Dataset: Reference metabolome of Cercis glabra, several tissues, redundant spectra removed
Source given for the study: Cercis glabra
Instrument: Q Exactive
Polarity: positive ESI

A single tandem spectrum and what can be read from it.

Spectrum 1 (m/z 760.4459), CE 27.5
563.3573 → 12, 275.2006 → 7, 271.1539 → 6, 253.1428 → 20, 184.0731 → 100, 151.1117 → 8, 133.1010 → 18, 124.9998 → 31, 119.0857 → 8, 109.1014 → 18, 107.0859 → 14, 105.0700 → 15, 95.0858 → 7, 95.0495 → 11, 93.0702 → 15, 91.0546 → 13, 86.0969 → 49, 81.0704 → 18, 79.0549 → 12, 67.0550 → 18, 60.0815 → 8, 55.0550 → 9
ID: Small ions: 151.1117 C10H15O+, 133.1010 C10H13+, 119.0857 C9H11+, 109.1014 C8H13+, 107.0859 C8H11+, 105.0700 C8H9+, 95.0858 C7H11+, 95.0495 C6H7O+, 93.0702 C7H9+, 91.0546 C7H7+, 86.0969 C5H12N+, 81.0704 C6H9+, 79.0549 C6H7+, 67.0550 C5H7+, 60.0815 C3H10N+, 55.0550 C4H7+. Formula: undetermined. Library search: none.
